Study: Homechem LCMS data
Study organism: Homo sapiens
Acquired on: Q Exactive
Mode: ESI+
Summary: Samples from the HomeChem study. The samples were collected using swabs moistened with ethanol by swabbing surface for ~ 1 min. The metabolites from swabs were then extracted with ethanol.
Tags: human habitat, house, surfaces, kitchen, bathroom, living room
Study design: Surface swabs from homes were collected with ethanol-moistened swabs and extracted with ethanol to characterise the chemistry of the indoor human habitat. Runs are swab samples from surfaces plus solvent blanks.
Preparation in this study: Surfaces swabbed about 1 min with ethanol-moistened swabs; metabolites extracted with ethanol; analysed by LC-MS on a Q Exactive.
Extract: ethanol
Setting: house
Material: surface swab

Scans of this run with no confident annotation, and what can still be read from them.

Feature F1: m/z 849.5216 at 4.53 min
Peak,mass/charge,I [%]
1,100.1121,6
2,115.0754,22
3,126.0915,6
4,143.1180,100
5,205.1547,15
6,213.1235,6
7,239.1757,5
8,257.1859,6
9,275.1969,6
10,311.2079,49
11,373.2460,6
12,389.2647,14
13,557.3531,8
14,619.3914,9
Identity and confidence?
Small ions: 143.1180 C7H15N2O+, 126.0915 C7H12NO+, 115.0754 C6H11O2+, 100.1121 C6H14N+. No confident formula. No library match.

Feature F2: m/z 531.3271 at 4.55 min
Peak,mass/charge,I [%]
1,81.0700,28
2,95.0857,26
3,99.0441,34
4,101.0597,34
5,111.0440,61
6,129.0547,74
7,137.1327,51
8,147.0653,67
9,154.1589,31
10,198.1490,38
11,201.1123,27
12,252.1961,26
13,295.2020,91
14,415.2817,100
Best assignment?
Best ion formula, uncertain: C26H47N2O9+.
Peak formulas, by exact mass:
81.0700 C6H9+
95.0857 C7H11+
99.0441 C5H7O2+
101.0597 C5H9O2+
111.0440 C6H7O2+
129.0547 C6H9O3+
137.1327 C10H17+
147.0653 C6H11O4+
154.1589 C10H20N+
198.1490 C11H20NO2+
201.1123 C10H17O4+
252.1961 C15H26NO2+
295.2020 C16H27N2O3+
415.2817 C21H39N2O6+

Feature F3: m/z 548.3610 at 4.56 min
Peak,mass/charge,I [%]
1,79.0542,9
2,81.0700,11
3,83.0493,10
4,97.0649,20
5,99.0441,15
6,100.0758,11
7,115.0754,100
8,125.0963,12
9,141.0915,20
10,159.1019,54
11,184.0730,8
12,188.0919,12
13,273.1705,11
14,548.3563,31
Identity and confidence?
Small ions: 159.1019 C8H15O3+, 141.0915 C8H13O2+, 125.0963 C8H13O+, 115.0754 C6H11O2+, 100.0758 C5H10NO+, 99.0441 C5H7O2+, 97.0649 C6H9O+, 83.0493 C5H7O+, 81.0700 C6H9+, 79.0542 C6H7+. Formula candidates: C28H54NO7S+, score 0.20. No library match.

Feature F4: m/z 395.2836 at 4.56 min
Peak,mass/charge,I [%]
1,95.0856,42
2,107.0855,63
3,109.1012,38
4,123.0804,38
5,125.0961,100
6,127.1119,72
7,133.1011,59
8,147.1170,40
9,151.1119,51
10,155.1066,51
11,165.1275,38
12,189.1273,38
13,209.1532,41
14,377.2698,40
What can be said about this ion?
Small ions: 165.1275 C11H17O+, 155.1066 C9H15O2+, 151.1119 C10H15O+, 147.1170 C11H15+, 133.1011 C10H13+, 127.1119 C8H15O+, 125.0961 C8H13O+, 123.0804 C8H11O+, 109.1012 C8H13+, 107.0855 C8H11+, 95.0856 C7H11+. No confident formula. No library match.

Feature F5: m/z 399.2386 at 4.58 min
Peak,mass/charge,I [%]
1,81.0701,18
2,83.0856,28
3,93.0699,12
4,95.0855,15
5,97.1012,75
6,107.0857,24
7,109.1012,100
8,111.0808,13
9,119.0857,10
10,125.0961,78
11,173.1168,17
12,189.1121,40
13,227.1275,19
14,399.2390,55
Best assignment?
Likely formula C21H34O7 ([M+H]+, ion C21H35O7+).
Peak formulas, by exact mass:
81.0701 C6H9+
83.0856 C6H11+
93.0699 C7H9+
95.0855 C7H11+
97.1012 C7H13+
107.0857 C8H11+
109.1012 C8H13+
111.0808 C7H11O+
119.0857 C9H11+
125.0961 C8H13O+
173.1168 C9H17O3+
189.1121 C9H17O4+
227.1275 C12H19O4+
399.2390 C21H35O7+ precursor

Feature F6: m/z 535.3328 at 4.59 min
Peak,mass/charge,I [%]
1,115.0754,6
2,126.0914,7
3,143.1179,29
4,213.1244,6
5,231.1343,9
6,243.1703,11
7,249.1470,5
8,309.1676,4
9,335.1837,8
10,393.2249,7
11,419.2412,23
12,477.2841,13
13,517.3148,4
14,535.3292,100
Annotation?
Small ions: 143.1179 C7H15N2O+, 126.0914 C7H12NO+, 115.0754 C6H11O2+. No confident formula. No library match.

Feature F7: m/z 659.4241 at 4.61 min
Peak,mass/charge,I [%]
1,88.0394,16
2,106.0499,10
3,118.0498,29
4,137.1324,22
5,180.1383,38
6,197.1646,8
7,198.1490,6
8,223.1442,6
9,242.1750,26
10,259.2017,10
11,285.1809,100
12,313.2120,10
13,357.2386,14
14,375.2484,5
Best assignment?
Small ions: 137.1324 C10H17+, 118.0498 C4H8NO3+, 106.0499 C3H8NO3+, 88.0394 C3H6NO2+. Formula candidates: C32H59N4O10+, score 0.24; C37H59N2O8+, score 0.15. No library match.

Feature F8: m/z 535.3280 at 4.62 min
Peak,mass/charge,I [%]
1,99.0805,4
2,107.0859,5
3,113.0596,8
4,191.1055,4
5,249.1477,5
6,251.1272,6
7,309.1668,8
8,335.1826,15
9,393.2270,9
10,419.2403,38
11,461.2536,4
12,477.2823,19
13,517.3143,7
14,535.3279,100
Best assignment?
Small ions: 113.0596 C6H9O2+, 107.0859 C8H11+, 99.0805 C6H11O+. No confident formula. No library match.

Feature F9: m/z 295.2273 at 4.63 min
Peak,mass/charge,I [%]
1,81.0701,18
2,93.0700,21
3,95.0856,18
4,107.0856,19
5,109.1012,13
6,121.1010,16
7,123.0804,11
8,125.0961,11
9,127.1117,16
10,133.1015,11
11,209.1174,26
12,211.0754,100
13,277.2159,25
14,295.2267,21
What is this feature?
Likely formula C18H30O3 ([M+H]+, ion C18H31O3+).
Peak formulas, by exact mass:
81.0701 C6H9+
93.0700 C7H9+
95.0856 C7H11+
107.0856 C8H11+
109.1012 C8H13+
121.1010 C9H13+
123.0804 C8H11O+
125.0961 C8H13O+
127.1117 C8H15O+
133.1015 C10H13+
209.1174 C12H17O3+
277.2159 C18H29O2+
295.2267 C18H31O3+ precursor

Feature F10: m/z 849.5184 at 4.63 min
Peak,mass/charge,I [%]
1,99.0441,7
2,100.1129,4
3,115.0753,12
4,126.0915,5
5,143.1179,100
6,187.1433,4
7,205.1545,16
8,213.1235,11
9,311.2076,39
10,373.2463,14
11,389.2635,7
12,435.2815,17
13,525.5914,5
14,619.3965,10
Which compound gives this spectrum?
Small ions: 143.1179 C7H15N2O+, 115.0753 C6H11O2+, 99.0441 C5H7O2+. No confident formula. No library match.

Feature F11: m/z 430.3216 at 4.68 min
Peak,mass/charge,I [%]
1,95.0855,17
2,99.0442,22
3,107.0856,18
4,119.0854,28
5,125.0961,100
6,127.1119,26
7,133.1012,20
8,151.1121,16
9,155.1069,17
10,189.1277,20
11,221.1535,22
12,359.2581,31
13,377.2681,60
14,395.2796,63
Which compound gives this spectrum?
Small ions: 155.1069 C9H15O2+, 151.1121 C10H15O+, 133.1012 C10H13+, 127.1119 C8H15O+, 125.0961 C8H13O+, 119.0854 C9H11+, 107.0856 C8H11+, 99.0442 C5H7O2+, 95.0855 C7H11+. No confident formula. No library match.

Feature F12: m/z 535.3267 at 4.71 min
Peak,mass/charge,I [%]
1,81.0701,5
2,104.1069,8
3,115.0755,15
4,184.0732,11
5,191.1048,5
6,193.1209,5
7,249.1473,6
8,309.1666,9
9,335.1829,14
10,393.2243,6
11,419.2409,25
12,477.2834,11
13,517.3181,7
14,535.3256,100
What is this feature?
Small ions: 115.0755 C6H11O2+, 104.1069 C5H14NO+, 81.0701 C6H9+. Commonly read as 104.1069 (choline), though other structures fit. No confident formula. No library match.

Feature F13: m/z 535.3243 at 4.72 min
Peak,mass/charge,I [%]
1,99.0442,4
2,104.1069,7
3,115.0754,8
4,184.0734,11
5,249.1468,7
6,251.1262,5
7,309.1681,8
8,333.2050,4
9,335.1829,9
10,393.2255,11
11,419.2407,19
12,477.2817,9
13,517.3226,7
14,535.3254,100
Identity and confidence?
Small ions: 115.0754 C6H11O2+, 104.1069 C5H14NO+, 99.0442 C5H7O2+. Commonly read as 104.1069 (choline), though other structures fit. No confident formula. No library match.

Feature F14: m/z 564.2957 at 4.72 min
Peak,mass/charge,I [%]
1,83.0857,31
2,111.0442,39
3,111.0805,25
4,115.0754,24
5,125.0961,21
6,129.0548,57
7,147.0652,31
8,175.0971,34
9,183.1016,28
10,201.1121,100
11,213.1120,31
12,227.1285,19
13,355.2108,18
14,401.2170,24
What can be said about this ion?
Formula candidates: C33H42NO7+, score 0.74. If C33H42NO7+: assigned ions: 355.2108 C19H31O6+, 227.1285 C12H19O4+, 213.1120 C11H17O4+, 201.1121 C10H17O4+, 183.1016 C10H15O3+, 175.0971 C8H15O4+, 147.0652 C6H11O4+, 129.0548 C6H9O3+, 125.0961 C8H13O+, 115.0754 C6H11O2+, 111.0805 C7H11O+, 111.0442 C6H7O2+, 83.0857 C6H11+. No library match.

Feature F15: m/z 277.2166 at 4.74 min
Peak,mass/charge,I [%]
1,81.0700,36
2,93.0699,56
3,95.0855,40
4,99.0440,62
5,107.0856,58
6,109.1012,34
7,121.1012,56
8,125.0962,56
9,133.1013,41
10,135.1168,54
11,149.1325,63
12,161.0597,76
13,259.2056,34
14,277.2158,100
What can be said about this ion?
Composition C18H29O2+; not identified further.
Peak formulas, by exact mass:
81.0700 C6H9+
93.0699 C7H9+
95.0855 C7H11+
99.0440 C5H7O2+
107.0856 C8H11+
109.1012 C8H13+
121.1012 C9H13+
125.0962 C8H13O+
133.1013 C10H13+
135.1168 C10H15+
149.1325 C11H17+
259.2056 C18H27O+
277.2158 C18H29O2+ precursor

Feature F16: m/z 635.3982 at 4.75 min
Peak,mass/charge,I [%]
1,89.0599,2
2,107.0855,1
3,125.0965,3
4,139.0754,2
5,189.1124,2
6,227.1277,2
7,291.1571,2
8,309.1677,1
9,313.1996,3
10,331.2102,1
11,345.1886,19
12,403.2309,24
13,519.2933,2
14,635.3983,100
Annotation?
Small ions: 125.0965 C8H13O+, 107.0855 C8H11+, 89.0599 C4H9O2+. No confident formula. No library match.

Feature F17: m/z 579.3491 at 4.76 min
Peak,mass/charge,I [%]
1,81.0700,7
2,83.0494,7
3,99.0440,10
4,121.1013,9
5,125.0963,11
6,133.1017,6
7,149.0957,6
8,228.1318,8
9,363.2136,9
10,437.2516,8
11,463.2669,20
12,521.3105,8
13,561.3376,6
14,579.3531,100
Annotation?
Losses from the precursor: H2O to 561.3376. Small ions: 133.1017 C10H13+, 125.0963 C8H13O+, 121.1013 C9H13+, 99.0440 C5H7O2+, 83.0494 C5H7O+, 81.0700 C6H9+. Formula candidates: C30H52NaO9+, score 0.16. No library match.

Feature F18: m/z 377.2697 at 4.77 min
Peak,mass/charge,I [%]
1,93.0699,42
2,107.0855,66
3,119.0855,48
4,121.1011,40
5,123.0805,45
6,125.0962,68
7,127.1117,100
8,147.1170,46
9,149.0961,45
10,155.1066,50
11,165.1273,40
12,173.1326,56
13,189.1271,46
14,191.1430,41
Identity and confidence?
Best ion formula, uncertain: C23H37O4+. This scan alone may not settle the call.
Peak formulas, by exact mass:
93.0699 C7H9+
107.0855 C8H11+
119.0855 C9H11+
121.1011 C9H13+
123.0805 C8H11O+
125.0962 C8H13O+
127.1117 C8H15O+
147.1170 C11H15+
149.0961 C10H13O+
155.1066 C9H15O2+
165.1273 C11H17O+
173.1326 C13H17+
189.1271 C13H17O+
191.1430 C13H19O+

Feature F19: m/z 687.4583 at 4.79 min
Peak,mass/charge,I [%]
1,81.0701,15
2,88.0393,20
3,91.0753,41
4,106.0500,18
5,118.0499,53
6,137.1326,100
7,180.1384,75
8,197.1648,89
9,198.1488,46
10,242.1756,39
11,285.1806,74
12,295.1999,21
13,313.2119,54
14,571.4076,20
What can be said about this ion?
Best ion formula, uncertain: C34H63N4O10+.
Peak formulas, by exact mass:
81.0701 C6H9+
88.0393 C3H6NO2+
91.0753 C4H11O2+
106.0500 C3H8NO3+
118.0499 C4H8NO3+
137.1326 C10H17+
180.1384 C11H18NO+
197.1648 C11H21N2O+
198.1488 C11H20NO2+
242.1756 C13H24NO3+
285.1806 C14H25N2O4+
313.2119 C16H29N2O4+
571.4076 C29H55N4O7+

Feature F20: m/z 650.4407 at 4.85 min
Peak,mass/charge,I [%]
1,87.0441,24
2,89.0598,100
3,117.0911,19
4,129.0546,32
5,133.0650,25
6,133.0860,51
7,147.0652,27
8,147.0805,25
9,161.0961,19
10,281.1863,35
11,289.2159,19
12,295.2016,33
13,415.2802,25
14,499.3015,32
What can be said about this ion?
Small ions: 133.0860 C6H13O3+, 129.0546 C6H9O3+, 117.0911 C6H13O2+, 89.0598 C4H9O2+, 87.0441 C4H7O2+. Commonly read as 133.0860 (polyethylene glycol unit), 89.0598 (polyethylene glycol unit), though other structures fit. No confident formula. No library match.

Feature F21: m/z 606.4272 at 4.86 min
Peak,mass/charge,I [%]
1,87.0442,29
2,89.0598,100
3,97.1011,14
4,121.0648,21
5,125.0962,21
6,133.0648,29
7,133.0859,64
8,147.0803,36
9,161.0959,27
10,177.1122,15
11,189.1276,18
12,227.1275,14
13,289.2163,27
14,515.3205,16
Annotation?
Small ions: 133.0859 C6H13O3+, 125.0962 C8H13O+, 121.0648 C8H9O+, 97.1011 C7H13+, 89.0598 C4H9O2+, 87.0442 C4H7O2+. Commonly read as 133.0859 (polyethylene glycol unit), 89.0598 (polyethylene glycol unit), though other structures fit. No confident formula. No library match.

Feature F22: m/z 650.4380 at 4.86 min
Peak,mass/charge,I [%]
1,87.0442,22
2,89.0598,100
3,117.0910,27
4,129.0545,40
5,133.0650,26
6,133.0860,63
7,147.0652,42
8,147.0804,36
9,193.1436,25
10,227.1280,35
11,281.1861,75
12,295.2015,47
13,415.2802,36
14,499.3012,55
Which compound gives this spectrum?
Formula candidates: C35H60N3O8+, score 0.70. If C35H60N3O8+: fragment formulas: 499.3012 C25H43N2O8+, 415.2802 C21H39N2O6+, 295.2015 C16H27N2O3+, 281.1861 C15H25N2O3+, 227.1280 C12H19O4+, 193.1436 C9H21O4+, 147.0804 C10H11O+, 147.0652 C6H11O4+, 133.0650 C9H9O+, 129.0545 C6H9O3+, 117.0910 C6H13O2+, 87.0442 C4H7O2+. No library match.

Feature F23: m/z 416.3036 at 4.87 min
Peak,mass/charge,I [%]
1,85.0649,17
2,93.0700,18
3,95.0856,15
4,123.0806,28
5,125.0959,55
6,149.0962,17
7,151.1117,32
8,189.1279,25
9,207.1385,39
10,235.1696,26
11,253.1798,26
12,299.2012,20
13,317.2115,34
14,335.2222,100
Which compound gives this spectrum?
Small ions: 151.1117 C10H15O+, 149.0962 C10H13O+, 125.0959 C8H13O+, 123.0806 C8H11O+, 95.0856 C7H11+, 93.0700 C7H9+, 85.0649 C5H9O+. No confident formula. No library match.

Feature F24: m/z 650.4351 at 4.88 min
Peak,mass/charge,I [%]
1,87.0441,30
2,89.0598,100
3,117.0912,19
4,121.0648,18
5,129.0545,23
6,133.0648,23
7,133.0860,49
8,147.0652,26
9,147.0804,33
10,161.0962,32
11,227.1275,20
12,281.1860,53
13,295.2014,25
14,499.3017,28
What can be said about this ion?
Small ions: 133.0860 C6H13O3+, 129.0545 C6H9O3+, 121.0648 C8H9O+, 117.0912 C6H13O2+, 89.0598 C4H9O2+, 87.0441 C4H7O2+. Commonly read as 133.0860 (polyethylene glycol unit), 89.0598 (polyethylene glycol unit), though other structures fit. No confident formula. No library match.

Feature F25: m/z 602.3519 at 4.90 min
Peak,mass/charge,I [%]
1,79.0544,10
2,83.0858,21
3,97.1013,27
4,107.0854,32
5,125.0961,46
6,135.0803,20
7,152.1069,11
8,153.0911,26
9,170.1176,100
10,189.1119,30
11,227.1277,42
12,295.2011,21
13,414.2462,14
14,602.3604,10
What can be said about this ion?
Best ion formula, uncertain: C30H52NO11+.
Peak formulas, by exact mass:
79.0544 C6H7+
83.0858 C6H11+
97.1013 C7H13+
107.0854 C8H11+
125.0961 C8H13O+
135.0803 C9H11O+
152.1069 C9H14NO+
153.0911 C9H13O2+
170.1176 C9H16NO2+
189.1119 C9H17O4+
227.1277 C12H19O4+
602.3604 C30H52NO11+ precursor

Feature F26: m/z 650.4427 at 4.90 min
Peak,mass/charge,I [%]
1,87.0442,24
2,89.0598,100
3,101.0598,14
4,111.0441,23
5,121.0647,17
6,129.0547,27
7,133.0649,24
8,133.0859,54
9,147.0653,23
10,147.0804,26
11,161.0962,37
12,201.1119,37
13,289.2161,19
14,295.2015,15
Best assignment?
Small ions: 147.0653 C6H11O4+, 133.0859 C6H13O3+, 129.0547 C6H9O3+, 121.0647 C8H9O+, 111.0441 C6H7O2+, 101.0598 C5H9O2+, 89.0598 C4H9O2+, 87.0442 C4H7O2+. Commonly read as 133.0859 (polyethylene glycol unit), 89.0598 (polyethylene glycol unit), though other structures fit. No confident formula. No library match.

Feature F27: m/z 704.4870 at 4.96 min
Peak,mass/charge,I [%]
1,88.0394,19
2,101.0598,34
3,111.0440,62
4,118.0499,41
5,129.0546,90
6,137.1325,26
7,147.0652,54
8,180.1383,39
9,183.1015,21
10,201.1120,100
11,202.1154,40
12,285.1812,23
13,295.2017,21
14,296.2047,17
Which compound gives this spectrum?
Small ions: 137.1325 C10H17+, 129.0546 C6H9O3+, 118.0499 C4H8NO3+, 111.0440 C6H7O2+, 101.0598 C5H9O2+, 88.0394 C3H6NO2+. No confident formula. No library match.

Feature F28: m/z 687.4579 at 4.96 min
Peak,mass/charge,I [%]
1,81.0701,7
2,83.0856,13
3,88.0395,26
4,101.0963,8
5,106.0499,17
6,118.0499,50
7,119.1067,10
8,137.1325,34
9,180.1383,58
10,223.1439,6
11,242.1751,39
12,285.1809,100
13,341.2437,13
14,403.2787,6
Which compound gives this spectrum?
Likely formula C34H62N4O10 ([M+H]+, ion C34H63N4O10+). Class: Carboxylic acids and derivatives.
Structure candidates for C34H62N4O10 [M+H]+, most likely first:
CC1(C)CC(NC(=O)OCCCCCCOC(=O)NC2CC(C)(C)CC(C)(CNC(=O)OCCO)C2)CC(C)(CNC(=O)OCCO)C1 (in silico), p=0.15
CC1(C)CC(NC(=O)OCCO)CC(C)(CNC(=O)OCCCCCCOC(=O)NCC2(C)CC(NC(=O)OCCO)CC(C)(C)C2)C1 (in silico), p=0.03
not listed, p=0.82
Peak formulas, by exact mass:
81.0701 C6H9+
83.0856 C6H11+
88.0395 C3H6NO2+
101.0963 C6H13O+
106.0499 C3H8NO3+
118.0499 C4H8NO3+
119.1067 C6H15O2+
137.1325 C10H17+
180.1383 C11H18NO+
223.1439 C12H19N2O2+
242.1751 C13H24NO3+
285.1809 C14H25N2O4+
341.2437 C18H33N2O4+
403.2787 C20H39N2O6+

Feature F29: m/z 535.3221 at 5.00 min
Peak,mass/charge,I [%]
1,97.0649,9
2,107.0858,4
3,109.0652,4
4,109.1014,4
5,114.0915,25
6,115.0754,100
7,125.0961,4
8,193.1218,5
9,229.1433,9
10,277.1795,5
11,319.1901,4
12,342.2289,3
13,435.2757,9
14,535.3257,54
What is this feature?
Best ion formula, uncertain: C28H48NaO8+. This scan alone may not settle the call.
Peak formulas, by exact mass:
97.0649 C6H9O+
115.0754 C6H11O2+
193.1218 C12H17O2+
229.1433 C12H21O4+
277.1795 C17H25O3+
319.1901 C19H27O4+
435.2757 C25H39O6+
535.3257 C28H48NaO8+ precursor
